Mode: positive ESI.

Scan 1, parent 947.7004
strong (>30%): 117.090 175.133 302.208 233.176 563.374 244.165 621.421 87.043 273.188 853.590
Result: Low-mass fragments fit 117.090 C6H13O2+. No confident formula. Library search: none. Observed at 9.8 min.

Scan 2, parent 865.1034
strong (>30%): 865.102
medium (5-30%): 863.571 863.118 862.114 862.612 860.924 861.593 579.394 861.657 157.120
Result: No confident formula. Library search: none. Observed at 9.9 min.

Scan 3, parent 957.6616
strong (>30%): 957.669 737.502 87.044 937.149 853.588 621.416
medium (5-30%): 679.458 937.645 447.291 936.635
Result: Low-mass fragments fit 87.044 C4H7O2+. No confident formula. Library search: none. Observed at 9.9 min.

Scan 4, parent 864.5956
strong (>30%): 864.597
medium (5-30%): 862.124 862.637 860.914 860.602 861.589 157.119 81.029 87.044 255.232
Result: Low-mass fragments fit 87.044 C4H7O2+. No confident formula. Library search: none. Observed at 9.9 min.

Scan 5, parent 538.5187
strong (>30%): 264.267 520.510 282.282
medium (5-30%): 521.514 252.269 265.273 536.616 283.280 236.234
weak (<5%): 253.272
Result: Composition C34H68NO3+; not identified further. This scan alone may not settle the call. Observed at 9.9 min.

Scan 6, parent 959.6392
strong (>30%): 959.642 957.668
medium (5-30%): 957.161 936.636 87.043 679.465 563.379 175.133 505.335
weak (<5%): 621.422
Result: Low-mass fragments fit 87.043 C4H7O2+. No confident formula. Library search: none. Observed at 9.9 min.

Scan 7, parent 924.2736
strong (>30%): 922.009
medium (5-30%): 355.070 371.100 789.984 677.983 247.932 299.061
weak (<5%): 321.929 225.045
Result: Likely siloxane background ion. This scan alone may not settle the call. Observed at 9.9 min.

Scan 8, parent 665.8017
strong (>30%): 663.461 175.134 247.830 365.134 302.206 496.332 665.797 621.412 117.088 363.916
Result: Likely inorganic or metal-containing ion. This scan alone may not settle the call. Observed at 9.9 min.

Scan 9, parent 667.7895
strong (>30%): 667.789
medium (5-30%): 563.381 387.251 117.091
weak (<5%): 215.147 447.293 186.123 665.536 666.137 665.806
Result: Likely inorganic or metal-containing ion. This scan alone may not settle the call. Observed at 10.0 min.

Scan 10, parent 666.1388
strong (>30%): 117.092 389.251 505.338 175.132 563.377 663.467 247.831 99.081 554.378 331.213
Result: Likely inorganic or metal-containing ion. This scan alone may not settle the call. Observed at 10.0 min.

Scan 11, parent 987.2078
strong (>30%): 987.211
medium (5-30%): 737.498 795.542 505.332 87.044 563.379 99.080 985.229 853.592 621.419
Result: Low-mass fragments fit 87.044 C4H7O2+. No confident formula. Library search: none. Observed at 10.0 min.

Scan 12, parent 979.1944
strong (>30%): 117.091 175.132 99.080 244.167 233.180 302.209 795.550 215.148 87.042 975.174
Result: Low-mass fragments fit 117.091 C6H13O2+, 99.080 C6H11O+. No confident formula. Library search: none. Observed at 10.1 min.

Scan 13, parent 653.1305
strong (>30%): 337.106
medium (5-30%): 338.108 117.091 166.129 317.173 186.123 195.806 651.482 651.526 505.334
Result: Low-mass fragments fit 117.091 C6H13O2+. No confident formula. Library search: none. Observed at 10.1 min.

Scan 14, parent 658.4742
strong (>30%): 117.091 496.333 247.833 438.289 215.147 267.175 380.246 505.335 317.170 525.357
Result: Low-mass fragments fit 117.091 C6H13O2+. No confident formula. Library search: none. Observed at 10.1 min.

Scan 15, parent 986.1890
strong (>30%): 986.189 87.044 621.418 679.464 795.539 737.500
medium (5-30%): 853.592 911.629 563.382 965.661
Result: Low-mass fragments fit 87.044 C4H7O2+. No confident formula. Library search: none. Observed at 10.1 min.

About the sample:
Organism: Homo sapiens
Instrument: maXis
Material: feces
Title: Danone fermentation study
Keywords: fecal, fermentation, fermented foods
